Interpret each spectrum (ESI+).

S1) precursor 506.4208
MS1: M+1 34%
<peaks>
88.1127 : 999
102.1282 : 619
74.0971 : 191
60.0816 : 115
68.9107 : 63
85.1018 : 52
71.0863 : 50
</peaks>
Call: Ion formula probably C31H56NO4+. This spectrum alone may not be enough to confirm it. Confidence 0.69. Elutes at 12.4 min. Collision energy 30.
Annotated peaks: m/z 71.0863 C5H11+; m/z 85.1018 C6H13+

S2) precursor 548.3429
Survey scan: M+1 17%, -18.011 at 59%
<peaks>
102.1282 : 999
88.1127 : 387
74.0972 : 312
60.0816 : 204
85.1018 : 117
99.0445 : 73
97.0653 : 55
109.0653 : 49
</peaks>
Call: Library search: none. Formula candidates: C27H50NO10+ 0.80. If C27H50NO10+: fragment formulas: 109.0653 C7H9O+, 99.0445 C5H7O2+, 97.0653 C6H9O+, 85.1018 C6H13+. Elutes at 12.5 min. Collision energy 30.

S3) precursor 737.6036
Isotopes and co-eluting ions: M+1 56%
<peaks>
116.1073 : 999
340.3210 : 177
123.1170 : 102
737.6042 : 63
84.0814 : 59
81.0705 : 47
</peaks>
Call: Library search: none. Formula candidates: C43H81N2O7+ 0.82. If C43H81N2O7+: fragments: 340.3210 C21H42NO2+, 123.1170 C9H15+, 116.1073 C6H14NO+, 84.0814 C5H10N+, 81.0705 C6H9+. Elutes at 12.5 min. Collision energy 30.

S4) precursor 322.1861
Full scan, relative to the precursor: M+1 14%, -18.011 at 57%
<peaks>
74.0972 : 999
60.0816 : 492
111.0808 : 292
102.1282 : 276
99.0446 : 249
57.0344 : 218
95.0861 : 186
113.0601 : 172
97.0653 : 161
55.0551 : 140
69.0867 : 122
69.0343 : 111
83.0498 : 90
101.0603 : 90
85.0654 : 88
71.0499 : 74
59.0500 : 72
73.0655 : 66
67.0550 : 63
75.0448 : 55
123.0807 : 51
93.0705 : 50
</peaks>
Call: Ion formula probably C14H28NO7+. Confidence 0.76. Elutes at 12.5 min. Collision energy 30.
Annotated peaks: m/z 55.0551 C4H7+; m/z 57.0344 C3H5O+; m/z 59.0500 C3H7O+; m/z 67.0550 C5H7+; m/z 69.0343 C4H5O+; m/z 71.0499 C4H7O+; m/z 73.0655 C4H9O+; m/z 75.0448 C3H7O2+; m/z 83.0498 C5H7O+; m/z 85.0654 C5H9O+; m/z 93.0705 C7H9+; m/z 95.0861 C7H11+; m/z 97.0653 C6H9O+; m/z 99.0446 C5H7O2+; m/z 101.0603 C5H9O2+; m/z 111.0808 C7H11O+; m/z 113.0601 C6H9O2+; m/z 123.0807 C8H11O+ (loss of C6H17NO6)

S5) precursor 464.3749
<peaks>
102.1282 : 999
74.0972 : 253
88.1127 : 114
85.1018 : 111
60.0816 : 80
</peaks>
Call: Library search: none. Formula candidates: C28H50NO4+ 0.68. If C28H50NO4+: fragments: 102.1282 C6H16N+, 88.1127 C5H14N+, 85.1018 C6H13+, 74.0972 C4H12N+, 60.0816 C3H10N+. The spectrum may be mixed. Elutes at 12.5 min. Collision energy 30.

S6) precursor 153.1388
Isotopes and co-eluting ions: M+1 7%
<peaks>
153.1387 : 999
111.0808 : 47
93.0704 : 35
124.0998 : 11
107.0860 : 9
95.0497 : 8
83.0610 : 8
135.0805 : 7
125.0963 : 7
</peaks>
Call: Ion formula probably C9H17N2+. Elutes at 12.5 min. Collision energy 30.

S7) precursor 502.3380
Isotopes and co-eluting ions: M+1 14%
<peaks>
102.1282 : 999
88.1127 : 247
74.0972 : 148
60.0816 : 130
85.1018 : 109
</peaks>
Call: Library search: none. Formula candidates: C26H48NO8+ 0.88. If C26H48NO8+: main product ions: 102.1282 C6H16N+, 88.1127 C5H14N+, 85.1018 C6H13+, 74.0972 C4H12N+, 60.0816 C3H10N+. Elutes at 12.5 min. Collision energy 30.

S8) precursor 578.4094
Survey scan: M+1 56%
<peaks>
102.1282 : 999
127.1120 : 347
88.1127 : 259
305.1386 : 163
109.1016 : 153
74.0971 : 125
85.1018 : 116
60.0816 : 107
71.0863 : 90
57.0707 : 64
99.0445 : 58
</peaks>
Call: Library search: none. Formula candidates: C30H62NO5P2+ 0.22. By mass alone: 127.1120 C8H15O+, 109.1016 C8H13+, 102.1282 C6H16N+, 99.0445 C5H7O2+, 88.1127 C5H14N+, 85.1018 C6H13+, 74.0971 C4H12N+, 71.0863 C5H11+, 57.0707 C4H9+. Elutes at 12.5 min. Collision energy 30.

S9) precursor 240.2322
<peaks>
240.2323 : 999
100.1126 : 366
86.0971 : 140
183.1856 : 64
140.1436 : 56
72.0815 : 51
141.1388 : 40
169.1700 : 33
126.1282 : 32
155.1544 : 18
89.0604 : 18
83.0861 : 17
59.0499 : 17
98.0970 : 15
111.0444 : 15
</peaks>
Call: Ion C15H30NO+, likely [M+H]+ of C15H29NO; structure open. Confidence 0.75. Elutes at 12.5 min. Collision energy 30.
Annotated peaks: m/z 59.0499 C3H7O+ (loss of C12H23N); m/z 72.0815 C4H10N+ (loss of C11H20O); m/z 83.0861 C6H11+ (loss of C9H19NO); m/z 86.0971 C5H12N+ (loss of C10H18O); m/z 98.0970 C6H12N+ (loss of C9H18O); m/z 100.1126 C6H14N+ (loss of C9H16O); m/z 126.1282 C8H16N+ (loss of C7H14O); m/z 140.1436 C9H18N+ (loss of C6H12O); m/z 240.2323 C15H30NO+ (precursor)

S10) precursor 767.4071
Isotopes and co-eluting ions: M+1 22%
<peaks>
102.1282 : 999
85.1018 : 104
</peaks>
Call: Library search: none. Formula: undetermined. By mass alone: 102.1282 C6H16N+, 85.1018 C6H13+. Elutes at 12.6 min. Collision energy 30.

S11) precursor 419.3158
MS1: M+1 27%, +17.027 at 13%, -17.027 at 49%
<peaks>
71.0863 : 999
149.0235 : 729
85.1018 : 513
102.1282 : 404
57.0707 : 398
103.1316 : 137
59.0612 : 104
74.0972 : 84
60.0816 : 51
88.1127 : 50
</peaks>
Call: Ion C26H43O4+, likely [M+H]+ of C26H42O4; structure open. This spectrum alone may not be enough to confirm it. Confidence 0.71. Elutes at 12.6 min. Collision energy 30.
Annotated peaks: m/z 57.0707 C4H9+; m/z 71.0863 C5H11+; m/z 85.1018 C6H13+; m/z 149.0235 C8H5O3+

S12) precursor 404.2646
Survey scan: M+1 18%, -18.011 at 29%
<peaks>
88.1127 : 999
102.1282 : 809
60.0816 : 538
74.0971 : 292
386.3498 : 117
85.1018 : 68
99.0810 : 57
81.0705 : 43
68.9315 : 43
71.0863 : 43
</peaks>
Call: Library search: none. Formula candidates: C20H38NO7+ 0.85. If C20H38NO7+: fragments: 99.0810 C6H11O+, 85.1018 C6H13+, 81.0705 C6H9+, 71.0863 C5H11+. Elutes at 12.6 min. Collision energy 30.

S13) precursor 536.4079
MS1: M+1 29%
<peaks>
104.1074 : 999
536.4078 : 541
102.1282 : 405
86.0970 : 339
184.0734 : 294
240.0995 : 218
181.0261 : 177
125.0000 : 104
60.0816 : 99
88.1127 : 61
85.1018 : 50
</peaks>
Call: Tentatively the lipid LPC O-20:1 (C28H58NO6P, [M+H]+). Confidence 0.55. Elutes at 12.6 min. Collision energy 30.
Annotated peaks: m/z 60.0816 C3H10N+; m/z 85.1018 C6H13+; m/z 86.0970 C5H12N+; m/z 88.1127 C5H14N+; m/z 102.1282 C6H16N+; m/z 104.1074 C5H14NO+; m/z 125.0000 C2H6O4P+; m/z 181.0261 C5H10O5P+; m/z 184.0734 C5H15NO4P+; m/z 240.0995 C8H19NO5P+; m/z 536.4078 C28H59NO6P+ (precursor)

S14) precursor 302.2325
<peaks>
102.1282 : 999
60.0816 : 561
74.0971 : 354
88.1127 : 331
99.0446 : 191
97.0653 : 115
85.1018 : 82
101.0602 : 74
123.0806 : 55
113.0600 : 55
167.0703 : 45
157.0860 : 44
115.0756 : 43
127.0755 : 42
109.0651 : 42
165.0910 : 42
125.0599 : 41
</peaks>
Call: Ion formula probably C16H32NO4+. Confidence 0.78. The spectrum may be mixed. Elutes at 12.7 min. Collision energy 30.
Annotated peaks: m/z 85.1018 C6H13+; m/z 97.0653 C6H9O+; m/z 99.0446 C5H7O2+; m/z 101.0602 C5H9O2+; m/z 109.0651 C7H9O+ (loss of C9H23NO3); m/z 113.0600 C6H9O2+ (loss of C10H23NO2); m/z 115.0756 C6H11O2+ (loss of C10H21NO2); m/z 123.0806 C8H11O+ (loss of C8H21NO3); m/z 125.0599 C7H9O2+ (loss of C9H23NO2); m/z 127.0755 C7H11O2+ (loss of C9H21NO2); m/z 157.0860 C8H13O3+ (loss of C8H19NO); m/z 165.0910 C10H13O2+ (loss of C6H19NO2)

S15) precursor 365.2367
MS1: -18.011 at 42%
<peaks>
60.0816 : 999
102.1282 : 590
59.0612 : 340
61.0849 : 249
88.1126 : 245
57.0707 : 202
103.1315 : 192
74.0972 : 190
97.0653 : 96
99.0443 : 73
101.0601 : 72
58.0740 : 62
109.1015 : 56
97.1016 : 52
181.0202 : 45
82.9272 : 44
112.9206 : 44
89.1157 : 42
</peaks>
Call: Ion formula probably C17H34NO7+. The selected precursor is its M+1 isotope peak. Confidence 0.74. Elutes at 12.7 min. Collision energy 30.

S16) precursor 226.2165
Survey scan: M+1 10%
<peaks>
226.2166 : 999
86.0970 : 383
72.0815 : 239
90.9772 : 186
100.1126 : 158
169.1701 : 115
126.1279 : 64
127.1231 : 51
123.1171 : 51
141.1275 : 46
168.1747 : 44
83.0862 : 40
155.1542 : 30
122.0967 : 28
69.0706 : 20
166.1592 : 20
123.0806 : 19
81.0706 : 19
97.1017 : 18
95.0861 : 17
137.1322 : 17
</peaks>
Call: Ion C14H28NO+, likely [M+H]+ of C14H27NO; structure open. Confidence 0.73. Elutes at 12.8 min. Collision energy 30.
Annotated peaks: m/z 69.0706 C5H9+ (loss of C9H19NO); m/z 72.0815 C4H10N+ (loss of C10H18O); m/z 81.0706 C6H9+ (loss of C8H19NO); m/z 83.0862 C6H11+ (loss of C8H17NO); m/z 86.0970 C5H12N+ (loss of C9H16O); m/z 95.0861 C7H11+ (loss of C7H17NO); m/z 97.1017 C7H13+ (loss of C7H15NO); m/z 100.1126 C6H14N+ (loss of C8H14O); m/z 122.0967 C8H12N+ (loss of C6H16O); m/z 123.0806 C8H11O+ (loss of C6H17N); m/z 123.1171 C9H15+ (loss of C5H13NO); m/z 126.1279 C8H16N+ (loss of C6H12O); m/z 137.1322 C10H17+ (loss of C4H11NO); m/z 141.1275 C9H17O+ (loss of C5H11N); m/z 166.1592 C11H20N+ (loss of C3H8O); m/z 168.1747 C11H22N+ (loss of C3H6O); m/z 226.2166 C14H28NO+ (precursor)

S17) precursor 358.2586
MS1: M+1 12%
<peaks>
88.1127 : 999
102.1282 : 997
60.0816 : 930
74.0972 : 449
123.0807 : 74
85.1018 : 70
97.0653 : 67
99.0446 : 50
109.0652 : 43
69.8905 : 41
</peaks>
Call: Ion formula probably C19H36NO5+. Confidence 0.79. Elutes at 12.8 min. Collision energy 30.
Annotated peaks: m/z 60.0816 C3H10N+; m/z 74.0972 C4H12N+; m/z 85.1018 C6H13+; m/z 88.1127 C5H14N+; m/z 97.0653 C6H9O+; m/z 99.0446 C5H7O2+; m/z 102.1282 C6H16N+; m/z 109.0652 C7H9O+; m/z 123.0807 C8H11O+

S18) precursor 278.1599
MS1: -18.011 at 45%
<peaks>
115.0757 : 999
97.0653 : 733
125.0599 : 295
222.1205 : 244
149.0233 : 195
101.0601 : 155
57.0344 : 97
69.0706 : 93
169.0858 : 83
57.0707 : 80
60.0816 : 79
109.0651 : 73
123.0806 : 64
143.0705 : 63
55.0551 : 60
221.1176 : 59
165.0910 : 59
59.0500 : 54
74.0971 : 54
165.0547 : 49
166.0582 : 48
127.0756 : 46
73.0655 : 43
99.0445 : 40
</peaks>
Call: Ion C12H24NO6+, likely [M+NH4]+ of C12H20O6; structure open. Confidence 0.80. Elutes at 12.8 min. Collision energy 30.
Annotated peaks: m/z 55.0551 C4H7+; m/z 57.0344 C3H5O+; m/z 57.0707 C4H9+; m/z 59.0500 C3H7O+; m/z 69.0706 C5H9+; m/z 73.0655 C4H9O+; m/z 97.0653 C6H9O+ (loss of C6H15NO5); m/z 99.0445 C5H7O2+ (loss of C7H17NO4); m/z 101.0601 C5H9O2+ (loss of C7H15NO4); m/z 109.0651 C7H9O+ (loss of C5H15NO5); m/z 115.0757 C6H11O2+ (loss of C6H13NO4); m/z 123.0806 C8H11O+ (loss of C4H13NO5); m/z 125.0599 C7H9O2+ (loss of C5H15NO4); m/z 127.0756 C7H11O2+ (loss of C5H13NO4); m/z 143.0705 C7H11O3+ (loss of C5H13NO3); m/z 149.0233 C8H5O3+ (loss of C4H19NO3); m/z 165.0547 C9H9O3+ (loss of C3H15NO3); m/z 165.0910 C10H13O2+ (loss of C2H11NO4); m/z 169.0858 C9H13O3+ (loss of C3H11NO3)

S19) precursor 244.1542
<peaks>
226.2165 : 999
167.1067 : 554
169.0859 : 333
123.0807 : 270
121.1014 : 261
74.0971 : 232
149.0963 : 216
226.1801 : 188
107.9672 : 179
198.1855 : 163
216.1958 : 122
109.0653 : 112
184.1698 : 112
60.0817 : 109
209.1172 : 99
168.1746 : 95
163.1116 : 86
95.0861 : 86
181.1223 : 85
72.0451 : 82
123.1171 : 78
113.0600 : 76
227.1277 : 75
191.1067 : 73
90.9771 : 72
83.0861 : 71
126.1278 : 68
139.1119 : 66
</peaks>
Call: Ion formula C12H22NO4+; adduct and structure open. Confidence 1.00. The spectrum may be mixed. Elutes at 12.8 min. Collision energy 30.
Annotated peaks: m/z 83.0861 C6H11+ (loss of C6H11NO4); m/z 95.0861 C7H11+ (loss of C5H11NO4); m/z 109.0653 C7H9O+ (loss of C5H13NO3); m/z 113.0600 C6H9O2+ (loss of C6H13NO2); m/z 121.1014 C9H13+ (loss of C3H9NO4); m/z 123.0807 C8H11O+ (loss of C4H11NO3); m/z 123.1171 C9H15+ (loss of C3H7NO4); m/z 139.1119 C9H15O+ (loss of C3H7NO3); m/z 149.0963 C10H13O+ (loss of C2H9NO3); m/z 163.1116 C11H15O+ (loss of CH7NO3); m/z 167.1067 C10H15O2+ (loss of C2H7NO2); m/z 169.0859 C9H13O3+ (loss of C3H9NO); m/z 181.1223 C11H17O2+ (loss of CH5NO2); m/z 191.1067 C12H15O2+ (loss of 2 H2O + NH3); m/z 209.1172 C12H17O3+ (loss of H2O + NH3); m/z 227.1277 C12H19O4+ (loss of NH3)

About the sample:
Sample origin: Homo sapiens
Mass spectrometer: Thermo Q Exactive Orbitrap
Strain: MiaPaCa-2
Extract: methanol/MTBE/water lipid extraction (upper MTBE phase)
Material: pancreatic cancer cells
This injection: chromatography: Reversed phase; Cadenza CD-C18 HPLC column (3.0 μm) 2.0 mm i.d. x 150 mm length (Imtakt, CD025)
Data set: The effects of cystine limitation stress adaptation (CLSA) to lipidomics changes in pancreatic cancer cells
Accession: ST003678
